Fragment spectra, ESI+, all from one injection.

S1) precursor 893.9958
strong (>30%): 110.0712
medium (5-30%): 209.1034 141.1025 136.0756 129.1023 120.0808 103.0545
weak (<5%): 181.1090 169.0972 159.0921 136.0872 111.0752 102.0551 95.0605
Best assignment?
Small ions: 141.1025 C7H13N2O+, 136.0756 C8H10NO+, 129.1023 C6H13N2O+, 120.0808 C8H10N+, 110.0712 C5H8N3+, 103.0545 C8H7+. Commonly read as 120.0808 (phenylalanine immonium), 110.0712 (histidine immonium), though other structures fit. The spectrum may be mixed. It comes off at 1042 s. Energy setting: 50.

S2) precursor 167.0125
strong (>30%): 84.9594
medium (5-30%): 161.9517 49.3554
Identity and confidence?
Probably not a sample metabolite as such: calcium adduct ion, CaC5H7N2O2+. This scan alone may not settle the call. (p = 0.74). It comes off at 1043 s. Energy setting: 50.

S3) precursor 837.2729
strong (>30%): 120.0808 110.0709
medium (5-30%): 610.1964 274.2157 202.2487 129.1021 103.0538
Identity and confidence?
Small ions: 129.1021 C6H13N2O+, 120.0808 C8H10N+, 110.0709 C5H8N3+, 103.0538 C8H7+. Commonly read as 120.0808 (phenylalanine immonium), 110.0709 (histidine immonium), though other structures fit. It comes off at 1043 s. Energy setting: 50.

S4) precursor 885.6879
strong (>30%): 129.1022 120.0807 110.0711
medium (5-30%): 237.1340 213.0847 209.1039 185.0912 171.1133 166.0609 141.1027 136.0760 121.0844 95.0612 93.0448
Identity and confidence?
Small ions: 136.0760 C8H10NO+, 129.1022 C6H13N2O+, 120.0807 C8H10N+, 110.0711 C5H8N3+, 93.0448 C5H5N2+. Commonly read as 136.0760 (tyrosine immonium), 120.0807 (phenylalanine immonium), 110.0711 (histidine immonium), though other structures fit. The spectrum may be mixed. It comes off at 1043 s. Energy setting: 50.

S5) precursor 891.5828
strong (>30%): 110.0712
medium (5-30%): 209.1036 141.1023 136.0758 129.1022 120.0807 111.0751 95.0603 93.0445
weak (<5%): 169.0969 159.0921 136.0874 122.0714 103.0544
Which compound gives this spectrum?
Small ions: 141.1023 C7H13N2O+, 136.0758 C8H10NO+, 129.1022 C6H13N2O+, 120.0807 C8H10N+, 110.0712 C5H8N3+, 95.0603 C5H7N2+, 93.0445 C5H5N2+. Commonly read as 120.0807 (phenylalanine immonium), 110.0712 (histidine immonium), though other structures fit. The spectrum may be mixed. It comes off at 1043 s. Energy setting: 50.

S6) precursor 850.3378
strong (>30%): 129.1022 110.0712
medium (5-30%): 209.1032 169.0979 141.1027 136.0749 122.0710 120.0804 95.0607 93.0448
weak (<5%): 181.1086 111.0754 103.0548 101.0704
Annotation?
Small ions: 129.1022 C6H13N2O+, 122.0710 C6H8N3+, 120.0804 C8H10N+, 110.0712 C5H8N3+, 95.0607 C5H7N2+, 93.0448 C5H5N2+. Commonly read as 120.0804 (phenylalanine immonium), 110.0712 (histidine immonium), though other structures fit. The spectrum may be mixed. It comes off at 1043 s. Energy setting: 50.

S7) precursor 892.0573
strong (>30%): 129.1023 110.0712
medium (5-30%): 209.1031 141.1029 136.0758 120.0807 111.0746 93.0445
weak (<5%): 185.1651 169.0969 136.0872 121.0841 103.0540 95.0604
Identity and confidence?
Small ions: 136.0758 C8H10NO+, 129.1023 C6H13N2O+, 120.0807 C8H10N+, 110.0712 C5H8N3+, 93.0445 C5H5N2+. Commonly read as 120.0807 (phenylalanine immonium), 110.0712 (histidine immonium), though other structures fit. The spectrum may be mixed. It comes off at 1043 s. Energy setting: 50.

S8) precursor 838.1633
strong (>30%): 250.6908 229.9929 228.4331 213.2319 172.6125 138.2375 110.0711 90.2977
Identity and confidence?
Best ion formula, uncertain: C25H43N7O17P3S+. Much of the strong signal is not assigned to this ion. It comes off at 1043 s. Energy setting: 50.

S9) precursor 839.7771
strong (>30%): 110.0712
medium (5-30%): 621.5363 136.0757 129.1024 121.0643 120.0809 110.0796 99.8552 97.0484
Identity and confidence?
Small ions: 136.0757 C8H10NO+, 129.1024 C6H13N2O+, 121.0643 C8H9O+, 120.0809 C8H10N+, 110.0712 C5H8N3+. Commonly read as 136.0757 (tyrosine immonium), 120.0809 (phenylalanine immonium), 110.0712 (histidine immonium), though other structures fit. The spectrum may be mixed. It comes off at 1044 s. Energy setting: 50.

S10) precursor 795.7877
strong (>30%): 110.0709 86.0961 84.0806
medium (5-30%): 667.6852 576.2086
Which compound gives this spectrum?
Small ions: 110.0709 C5H8N3+, 86.0961 C5H12N+, 84.0806 C5H10N+. Commonly read as 110.0709 (histidine immonium), 86.0961 (leucine or isoleucine immonium), 84.0806 (lysine or pipecolate immonium), though other structures fit. It comes off at 1044 s. Energy setting: 50.

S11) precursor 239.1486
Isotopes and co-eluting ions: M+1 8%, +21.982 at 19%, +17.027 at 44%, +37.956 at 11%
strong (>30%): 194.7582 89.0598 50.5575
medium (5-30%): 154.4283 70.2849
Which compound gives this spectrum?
Composition C10H23O6+; not identified further. This scan alone may not settle the call. It comes off at 1044 s. Energy setting: 50.

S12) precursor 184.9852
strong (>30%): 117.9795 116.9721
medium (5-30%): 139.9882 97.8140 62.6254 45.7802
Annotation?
Reads as inorganic or metal-containing ion. This scan alone may not settle the call. (p = 0.78). It comes off at 1044 s. Energy setting: 50.

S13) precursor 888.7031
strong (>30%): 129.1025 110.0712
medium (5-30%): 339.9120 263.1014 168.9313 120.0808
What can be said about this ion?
Small ions: 129.1025 C6H13N2O+, 120.0808 C8H10N+, 110.0712 C5H8N3+. Commonly read as 120.0808 (phenylalanine immonium), 110.0712 (histidine immonium), though other structures fit. The spectrum may be mixed. It comes off at 1044 s. Energy setting: 50.

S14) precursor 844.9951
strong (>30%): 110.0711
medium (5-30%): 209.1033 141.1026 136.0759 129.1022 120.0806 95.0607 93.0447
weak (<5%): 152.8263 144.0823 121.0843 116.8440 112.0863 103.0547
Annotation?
Small ions: 136.0759 C8H10NO+, 129.1022 C6H13N2O+, 120.0806 C8H10N+, 110.0711 C5H8N3+, 95.0607 C5H7N2+, 93.0447 C5H5N2+. Commonly read as 120.0806 (phenylalanine immonium), 110.0711 (histidine immonium), though other structures fit. The spectrum may be mixed. It comes off at 1045 s. Energy setting: 50.

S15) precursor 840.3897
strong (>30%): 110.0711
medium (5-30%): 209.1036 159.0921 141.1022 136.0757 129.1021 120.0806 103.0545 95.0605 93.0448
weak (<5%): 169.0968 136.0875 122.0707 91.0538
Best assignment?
Small ions: 141.1022 C7H13N2O+, 136.0757 C8H10NO+, 129.1021 C6H13N2O+, 120.0806 C8H10N+, 110.0711 C5H8N3+, 103.0545 C8H7+, 95.0605 C5H7N2+, 93.0448 C5H5N2+. Commonly read as 120.0806 (phenylalanine immonium), 110.0711 (histidine immonium), though other structures fit. The spectrum may be mixed. It comes off at 1045 s. Energy setting: 50.

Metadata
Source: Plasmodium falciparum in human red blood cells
Mass spectrometer: Thermo Orbitrap Exploris 240
Material: red blood cells
Dose: 41 µM
Strain: PfD7-GFP
Time: 12 h
Health: infected
Sample: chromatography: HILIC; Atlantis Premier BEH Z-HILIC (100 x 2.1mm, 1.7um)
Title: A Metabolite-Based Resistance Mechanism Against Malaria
